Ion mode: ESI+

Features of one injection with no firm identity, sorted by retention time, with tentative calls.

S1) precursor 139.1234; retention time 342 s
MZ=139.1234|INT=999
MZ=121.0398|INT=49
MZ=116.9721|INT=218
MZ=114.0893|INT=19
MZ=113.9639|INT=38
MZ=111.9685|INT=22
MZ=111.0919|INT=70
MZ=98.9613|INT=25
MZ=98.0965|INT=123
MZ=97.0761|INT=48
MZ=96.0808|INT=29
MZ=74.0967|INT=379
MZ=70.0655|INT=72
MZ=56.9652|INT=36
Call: Best ion formula, uncertain: C8H15N2+. A better scan would help confirm this.
Fragment ions: 70.0655 = C4H8N+ (loss of C4H7N); 74.0967 = C4H12N+ (loss of C4H3N); 96.0808 = C6H10N+ (loss of C2H5N); 97.0761 = C5H9N2+ (loss of C3H6); 98.0965 = C6H12N+ (loss of C2H3N); 111.0919 = C6H11N2+ (loss of C2H4); 139.1234 = precursor

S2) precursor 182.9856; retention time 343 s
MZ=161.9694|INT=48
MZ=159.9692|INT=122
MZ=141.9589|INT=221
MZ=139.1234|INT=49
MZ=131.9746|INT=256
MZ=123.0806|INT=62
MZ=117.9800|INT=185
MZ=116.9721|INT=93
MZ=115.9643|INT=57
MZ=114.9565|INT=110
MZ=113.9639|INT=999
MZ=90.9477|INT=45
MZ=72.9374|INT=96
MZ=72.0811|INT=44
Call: Likely inorganic or metal-containing ion.

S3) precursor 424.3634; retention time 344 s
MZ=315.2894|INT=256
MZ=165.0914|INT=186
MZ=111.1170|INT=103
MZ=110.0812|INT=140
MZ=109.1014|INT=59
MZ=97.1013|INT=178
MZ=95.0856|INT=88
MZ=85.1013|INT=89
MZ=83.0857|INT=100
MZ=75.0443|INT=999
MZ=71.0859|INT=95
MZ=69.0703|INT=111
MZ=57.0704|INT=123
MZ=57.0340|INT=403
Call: Ion C22H50NO6+, likely [M+NH4]+ of C22H46O6; structure open.
Ranked candidates for C22H46O6 [M+NH4]+: 26% 3-[16-(2,3-dihydroxypropoxy)hexadecoxy]propane-1,2-diol, OCC(O)COCCCCCCCCCCCCCCCCOCC(O)CO; 74% none of these
Fragment ions: 57.0340 = C3H5O+; 57.0704 = C4H9+; 69.0703 = C5H9+; 71.0859 = C5H11+; 75.0443 = C3H7O2+; 83.0857 = C6H11+; 85.1013 = C6H13+; 95.0856 = C7H11+; 97.1013 = C7H13+; 109.1014 = C8H13+; 111.1170 = C8H15+; 165.0914 = C10H13O2+; 315.2894 = C19H39O3+ (loss of C3H11NO3)

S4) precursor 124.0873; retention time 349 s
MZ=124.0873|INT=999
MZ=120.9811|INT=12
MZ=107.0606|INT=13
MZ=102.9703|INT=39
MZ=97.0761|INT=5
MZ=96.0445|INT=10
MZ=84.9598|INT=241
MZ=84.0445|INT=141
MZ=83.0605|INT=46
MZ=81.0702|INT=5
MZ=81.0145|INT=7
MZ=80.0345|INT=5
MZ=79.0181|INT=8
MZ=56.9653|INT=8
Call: Best ion formula, uncertain: C6H10N3+. The call may need more than this one scan.

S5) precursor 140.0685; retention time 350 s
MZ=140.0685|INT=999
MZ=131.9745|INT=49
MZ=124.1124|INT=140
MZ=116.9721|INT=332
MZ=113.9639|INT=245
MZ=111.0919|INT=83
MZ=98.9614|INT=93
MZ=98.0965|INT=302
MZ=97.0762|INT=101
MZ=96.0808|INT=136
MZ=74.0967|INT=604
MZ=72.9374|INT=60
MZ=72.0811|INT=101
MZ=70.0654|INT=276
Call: Low-mass fragments fit 72.0811 C4H10N+, 70.0654 C4H8N+. Commonly read as 70.0654 (proline immonium), though other structures fit.

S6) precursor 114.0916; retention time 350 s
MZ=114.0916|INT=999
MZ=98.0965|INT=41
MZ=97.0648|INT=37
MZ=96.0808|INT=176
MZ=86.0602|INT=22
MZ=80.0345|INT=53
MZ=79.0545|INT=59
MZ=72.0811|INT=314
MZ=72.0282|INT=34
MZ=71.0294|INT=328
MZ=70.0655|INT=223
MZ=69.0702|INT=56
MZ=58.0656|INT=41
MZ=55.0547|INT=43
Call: Ion C6H12NO+, likely [M+H]+ of C6H11NO; structure open.
Ranked candidates for C6H11NO [M+H]+: 8% 3-iminohexan-2-one, CCCC(=N)C(C)=O; 5% 2-Acetylpyrrolidine, CC(=O)C1CCCN1; 3% 5-iminohexan-2-one, CC(=N)CCC(C)=O; 84% none of these
Fragment ions: 55.0547 = C4H7+ (loss of C2H5NO); 58.0656 = C3H8N+ (loss of C3H4O); 69.0702 = C5H9+ (loss of CH3NO); 70.0655 = C4H8N+ (loss of C2H4O); 72.0811 = C4H10N+ (loss of C2H2O); 79.0545 = C6H7+ (loss of H2O + NH3); 86.0602 = C4H8NO+ (loss of C2H4); 96.0808 = C6H10N+ (loss of H2O); 97.0648 = C6H9O+ (loss of NH3); 114.0916 = precursor

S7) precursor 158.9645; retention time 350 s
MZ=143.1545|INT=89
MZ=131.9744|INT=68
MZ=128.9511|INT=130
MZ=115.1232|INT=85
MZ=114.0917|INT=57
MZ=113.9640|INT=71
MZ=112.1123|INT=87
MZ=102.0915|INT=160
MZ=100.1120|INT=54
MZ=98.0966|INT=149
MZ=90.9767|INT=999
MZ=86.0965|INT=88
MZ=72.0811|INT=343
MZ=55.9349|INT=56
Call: Likely inorganic or metal-containing ion. A better scan would help confirm this.

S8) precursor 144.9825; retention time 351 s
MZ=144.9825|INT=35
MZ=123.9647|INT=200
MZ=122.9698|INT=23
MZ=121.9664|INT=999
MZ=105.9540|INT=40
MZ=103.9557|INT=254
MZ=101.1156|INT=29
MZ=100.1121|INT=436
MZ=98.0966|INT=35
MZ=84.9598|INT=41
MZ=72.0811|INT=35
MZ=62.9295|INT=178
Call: Likely inorganic or metal-containing ion.

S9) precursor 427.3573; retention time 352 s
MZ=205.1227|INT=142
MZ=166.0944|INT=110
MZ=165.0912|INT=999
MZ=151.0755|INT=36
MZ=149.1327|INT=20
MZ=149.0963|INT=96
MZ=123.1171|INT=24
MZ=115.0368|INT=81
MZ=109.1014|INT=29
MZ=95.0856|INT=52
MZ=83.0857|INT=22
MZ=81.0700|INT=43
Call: Ion C29H47O2+, likely [M+H]+ of C29H46O2; structure open. Class: Prenol lipids.
Ranked candidates for C29H46O2 [M+H]+: 46% CC(C)=CCCC(C)=CCCC(C)CCCC1(C)CCc2c(C)c(O)c(C)c(C)c2O1; 6% CC(C)=CCCC(C)=CCCC(C)=CCCC(C)CCc1c(C)c(O)c(C)c(C)c1O; 48% none of these
Fragment ions: 81.0700 = C6H9+; 95.0856 = C7H11+; 149.0963 = C10H13O+; 165.0912 = C10H13O2+; 205.1227 = C13H17O2+

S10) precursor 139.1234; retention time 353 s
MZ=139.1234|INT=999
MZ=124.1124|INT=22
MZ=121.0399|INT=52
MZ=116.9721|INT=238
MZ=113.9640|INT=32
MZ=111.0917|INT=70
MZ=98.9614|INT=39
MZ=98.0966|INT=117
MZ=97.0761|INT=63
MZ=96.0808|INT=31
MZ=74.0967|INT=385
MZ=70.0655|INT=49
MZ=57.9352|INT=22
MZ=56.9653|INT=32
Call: Best ion formula, uncertain: C8H15N2+. A better scan would help confirm this.
Fragment ions: 70.0655 = C4H8N+ (loss of C4H7N); 74.0967 = C4H12N+ (loss of C4H3N); 96.0808 = C6H10N+ (loss of C2H5N); 97.0761 = C5H9N2+ (loss of C3H6); 98.0966 = C6H12N+ (loss of C2H3N); 111.0917 = C6H11N2+ (loss of C2H4); 139.1234 = precursor

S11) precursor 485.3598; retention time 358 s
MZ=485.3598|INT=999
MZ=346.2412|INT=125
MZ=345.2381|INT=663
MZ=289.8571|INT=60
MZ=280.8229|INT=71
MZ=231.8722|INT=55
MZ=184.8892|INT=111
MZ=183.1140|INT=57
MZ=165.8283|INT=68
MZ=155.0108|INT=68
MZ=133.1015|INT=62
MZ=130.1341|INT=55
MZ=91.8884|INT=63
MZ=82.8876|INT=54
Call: Composition C29H50NaO4+; not identified further. This ion alone may not settle the call.

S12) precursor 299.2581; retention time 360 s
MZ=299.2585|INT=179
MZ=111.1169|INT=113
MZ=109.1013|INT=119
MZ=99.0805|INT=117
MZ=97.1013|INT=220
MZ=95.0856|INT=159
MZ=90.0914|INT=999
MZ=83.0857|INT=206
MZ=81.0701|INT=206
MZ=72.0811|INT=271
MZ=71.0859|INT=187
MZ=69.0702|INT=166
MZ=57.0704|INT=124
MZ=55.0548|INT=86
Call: Composition C18H35O3+; not identified further.
Fragment ions: 55.0548 = C4H7+; 57.0704 = C4H9+; 69.0702 = C5H9+; 71.0859 = C5H11+; 81.0701 = C6H9+; 83.0857 = C6H11+; 95.0856 = C7H11+; 97.1013 = C7H13+; 99.0805 = C6H11O+; 109.1013 = C8H13+ (loss of C10H22O3); 111.1169 = C8H15+ (loss of C10H20O3); 299.2585 = precursor

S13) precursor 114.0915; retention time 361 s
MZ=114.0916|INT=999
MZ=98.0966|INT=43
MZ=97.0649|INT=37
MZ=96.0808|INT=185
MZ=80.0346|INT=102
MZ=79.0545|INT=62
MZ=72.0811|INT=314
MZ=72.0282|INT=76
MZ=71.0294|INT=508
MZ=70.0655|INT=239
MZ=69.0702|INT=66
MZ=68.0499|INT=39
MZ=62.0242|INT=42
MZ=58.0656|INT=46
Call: Composition C6H12NO+; not identified further.
Fragment ions: 58.0656 = C3H8N+ (loss of C3H4O); 68.0499 = C4H6N+ (loss of C2H6O); 69.0702 = C5H9+ (loss of CH3NO); 70.0655 = C4H8N+ (loss of C2H4O); 72.0811 = C4H10N+ (loss of C2H2O); 79.0545 = C6H7+ (loss of H2O + NH3); 96.0808 = C6H10N+ (loss of H2O); 97.0649 = C6H9O+ (loss of NH3); 114.0916 = precursor

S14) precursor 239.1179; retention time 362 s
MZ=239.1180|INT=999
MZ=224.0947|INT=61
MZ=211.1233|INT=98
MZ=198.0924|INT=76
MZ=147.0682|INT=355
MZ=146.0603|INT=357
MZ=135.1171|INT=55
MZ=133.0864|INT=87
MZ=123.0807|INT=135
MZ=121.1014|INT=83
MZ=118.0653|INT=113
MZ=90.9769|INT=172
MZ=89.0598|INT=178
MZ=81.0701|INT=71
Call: Ion C15H15N2O+, likely [M+H]+ of C15H14N2O; structure open. A better scan would help confirm this.
Fragment ions: 81.0701 = C6H9+ (loss of C9H6N2O); 118.0653 = C8H8N+ (loss of C7H7NO); 123.0807 = C8H11O+ (loss of C7H4N2); 146.0603 = C9H8NO+ (loss of C6H7N); 147.0682 = C9H9NO+•; 198.0924 = C13H12NO+ (loss of C2H3N); 211.1233 = C14H15N2+ (loss of CO); 224.0947 = C14H12N2O+•; 239.1180 = precursor

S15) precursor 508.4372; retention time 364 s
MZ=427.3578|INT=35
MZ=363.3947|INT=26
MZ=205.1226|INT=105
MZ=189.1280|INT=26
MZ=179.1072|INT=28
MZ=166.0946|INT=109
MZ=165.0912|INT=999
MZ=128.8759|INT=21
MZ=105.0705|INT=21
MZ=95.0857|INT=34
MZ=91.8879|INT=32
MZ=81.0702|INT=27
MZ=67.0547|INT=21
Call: Best ion formula, uncertain: C31H58NO4+. A better scan would help confirm this.
Fragment ions: 165.0912 = C10H13O2+; 205.1226 = C13H17O2+

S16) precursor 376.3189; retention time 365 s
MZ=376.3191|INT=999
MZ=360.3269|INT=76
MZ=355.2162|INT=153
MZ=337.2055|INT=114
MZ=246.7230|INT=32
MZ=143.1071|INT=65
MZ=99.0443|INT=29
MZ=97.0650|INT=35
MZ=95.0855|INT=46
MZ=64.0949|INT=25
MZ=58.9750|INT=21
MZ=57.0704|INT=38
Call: Low-mass fragments fit 143.1071 C8H15O2+, 99.0443 C5H7O2+, 97.0650 C6H9O+, 95.0855 C7H11+, 57.0704 C4H9+.

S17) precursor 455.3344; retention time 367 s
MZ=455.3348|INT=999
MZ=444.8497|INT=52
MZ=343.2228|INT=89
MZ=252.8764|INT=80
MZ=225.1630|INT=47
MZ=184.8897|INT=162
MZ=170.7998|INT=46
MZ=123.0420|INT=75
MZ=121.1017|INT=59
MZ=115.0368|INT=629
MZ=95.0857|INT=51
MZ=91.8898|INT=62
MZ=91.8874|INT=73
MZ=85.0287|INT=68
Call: Best ion formula, uncertain: C24H48NaO6+.
Fragment ions: 85.0287 = C4H5O2+; 95.0857 = C7H11+; 115.0368 = C3H8NaO3+; 121.1017 = C9H13+; 123.0420 = C5H8NaO2+; 455.3348 = precursor

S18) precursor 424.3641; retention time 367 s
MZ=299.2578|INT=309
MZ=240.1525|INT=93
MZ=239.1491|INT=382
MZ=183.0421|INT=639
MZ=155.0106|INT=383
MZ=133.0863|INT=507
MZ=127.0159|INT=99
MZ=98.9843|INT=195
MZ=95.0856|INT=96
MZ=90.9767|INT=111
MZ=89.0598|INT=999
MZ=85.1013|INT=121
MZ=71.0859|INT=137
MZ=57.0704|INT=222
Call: [M+NH4]+ of C22H46O6; a weak lead is Laureth-5, CCCCCCCCCCCCOCCOCCOCCOCCOCCO or something close to it. Class: Organooxygen compounds.
Ranked candidates for C22H46O6 [M+NH4]+: 59% Laureth-5, CCCCCCCCCCCCOCCOCCOCCOCCOCCO; 4% CCCCCCCCCCC(C)OCCOCCOCCOCCOCCO; 37% none of these
Fragment ions: 57.0704 = C4H9+; 71.0859 = C5H11+; 85.1013 = C6H13+; 95.0856 = C7H11+; 239.1491 = C10H23O6+ (loss of C12H27N)

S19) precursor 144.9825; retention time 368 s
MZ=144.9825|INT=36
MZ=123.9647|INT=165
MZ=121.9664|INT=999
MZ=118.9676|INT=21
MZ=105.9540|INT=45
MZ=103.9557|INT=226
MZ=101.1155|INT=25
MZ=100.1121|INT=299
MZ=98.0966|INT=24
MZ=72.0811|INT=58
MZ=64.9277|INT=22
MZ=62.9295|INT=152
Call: Likely inorganic or metal-containing ion.

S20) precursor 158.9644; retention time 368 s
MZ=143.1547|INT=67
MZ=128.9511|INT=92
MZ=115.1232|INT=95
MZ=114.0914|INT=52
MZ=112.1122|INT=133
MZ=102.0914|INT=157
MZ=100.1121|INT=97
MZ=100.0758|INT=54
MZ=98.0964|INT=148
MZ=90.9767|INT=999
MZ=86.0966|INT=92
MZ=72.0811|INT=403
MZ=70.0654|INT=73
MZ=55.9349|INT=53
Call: No confident match or formula.

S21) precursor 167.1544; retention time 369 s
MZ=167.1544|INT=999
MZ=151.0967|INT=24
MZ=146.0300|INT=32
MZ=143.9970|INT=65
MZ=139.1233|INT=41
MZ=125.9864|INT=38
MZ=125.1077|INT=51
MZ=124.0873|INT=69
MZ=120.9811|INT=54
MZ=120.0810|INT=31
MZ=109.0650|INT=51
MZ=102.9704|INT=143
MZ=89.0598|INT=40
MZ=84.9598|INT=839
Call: Best ion formula, uncertain: C10H19N2+. The call may need more than this one scan.

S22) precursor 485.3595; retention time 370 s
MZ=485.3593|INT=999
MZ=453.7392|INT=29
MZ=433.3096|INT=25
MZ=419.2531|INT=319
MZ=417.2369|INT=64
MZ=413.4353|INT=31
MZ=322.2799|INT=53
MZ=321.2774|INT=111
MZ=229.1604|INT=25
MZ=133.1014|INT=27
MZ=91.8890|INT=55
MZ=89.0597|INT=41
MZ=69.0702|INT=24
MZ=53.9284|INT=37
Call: Best ion formula, uncertain: C29H50NaO4+. This ion alone may not settle the call.

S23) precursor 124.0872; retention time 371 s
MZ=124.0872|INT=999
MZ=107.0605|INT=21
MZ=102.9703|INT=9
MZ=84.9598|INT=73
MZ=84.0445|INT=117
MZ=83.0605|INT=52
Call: Best ion formula, uncertain: C6H10N3+.

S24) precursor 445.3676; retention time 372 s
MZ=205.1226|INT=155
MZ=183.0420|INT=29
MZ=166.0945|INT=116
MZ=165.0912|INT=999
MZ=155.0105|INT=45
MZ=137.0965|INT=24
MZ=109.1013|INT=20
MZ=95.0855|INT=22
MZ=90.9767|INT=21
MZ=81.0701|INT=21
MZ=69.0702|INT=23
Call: Ion C29H49O3+, likely [M+H]+ of C29H48O3; structure open. Class: Prenol lipids.
Ranked candidates for C29H48O3 [M+H]+: 9% Cc1c(C)c2c(c(C)c1O)CCC(C)(CCCC(C)CCCC(C)CCCC(C)C=O)O2 (in silico); 4% Cc1c(C)c2c(c(C)c1O)CCC(C)(CCCC(C)CCCC(C)CCCC1(C)CO1)O2 (in silico); 3% Cc1c(C)c2c(c(C)c1O)CC(=O)C(C)(CCCC(C)CCCC(C)CCCC(C)C)O2; 84% none of these
Fragment ions: 165.0912 = C10H13O2+; 205.1226 = C13H17O2+

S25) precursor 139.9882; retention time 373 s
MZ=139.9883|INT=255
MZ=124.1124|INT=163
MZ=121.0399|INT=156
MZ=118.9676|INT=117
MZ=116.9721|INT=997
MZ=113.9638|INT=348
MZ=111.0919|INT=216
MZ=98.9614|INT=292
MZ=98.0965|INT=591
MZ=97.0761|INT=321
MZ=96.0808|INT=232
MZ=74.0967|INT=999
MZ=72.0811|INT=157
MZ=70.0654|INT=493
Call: Likely inorganic or metal-containing ion. A better scan would help confirm this.

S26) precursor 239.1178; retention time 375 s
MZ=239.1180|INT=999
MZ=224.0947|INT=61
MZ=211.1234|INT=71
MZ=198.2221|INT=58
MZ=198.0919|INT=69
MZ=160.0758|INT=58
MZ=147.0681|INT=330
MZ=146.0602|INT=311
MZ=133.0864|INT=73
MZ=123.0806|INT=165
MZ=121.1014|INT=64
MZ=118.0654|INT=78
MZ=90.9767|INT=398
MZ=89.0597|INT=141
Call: Ion C15H15N2O+, likely [M+H]+ of C15H14N2O; structure open. A better scan would help confirm this.
Fragment ions: 118.0654 = C8H8N+ (loss of C7H7NO); 123.0806 = C8H11O+ (loss of C7H4N2); 146.0602 = C9H8NO+ (loss of C6H7N); 147.0681 = C9H9NO+•; 160.0758 = C10H10NO+ (loss of C5H5N); 198.0919 = C13H12NO+ (loss of C2H3N); 211.1234 = C14H15N2+ (loss of CO); 224.0947 = C14H12N2O+•; 239.1180 = precursor

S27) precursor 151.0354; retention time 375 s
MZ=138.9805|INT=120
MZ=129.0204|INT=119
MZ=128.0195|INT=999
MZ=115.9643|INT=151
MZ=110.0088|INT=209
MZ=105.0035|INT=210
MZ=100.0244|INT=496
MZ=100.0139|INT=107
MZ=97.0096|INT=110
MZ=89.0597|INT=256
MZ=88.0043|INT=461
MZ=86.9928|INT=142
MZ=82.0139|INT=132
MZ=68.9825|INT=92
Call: Probably not a sample metabolite as such: magnesium adduct ion, MgC5H7N2O2+. A better scan would help confirm this.

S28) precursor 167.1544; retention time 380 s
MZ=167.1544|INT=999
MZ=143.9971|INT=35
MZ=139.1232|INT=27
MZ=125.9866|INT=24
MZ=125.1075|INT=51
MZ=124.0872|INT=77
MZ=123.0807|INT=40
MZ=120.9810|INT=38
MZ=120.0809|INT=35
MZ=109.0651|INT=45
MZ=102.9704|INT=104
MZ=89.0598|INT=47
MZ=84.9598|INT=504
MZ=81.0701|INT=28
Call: Best ion formula, uncertain: C10H19N2+. The call may need more than this one scan.

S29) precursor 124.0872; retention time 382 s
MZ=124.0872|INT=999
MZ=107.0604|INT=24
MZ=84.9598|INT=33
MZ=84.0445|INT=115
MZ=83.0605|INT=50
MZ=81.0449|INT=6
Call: Best ion formula, uncertain: C6H10N3+.
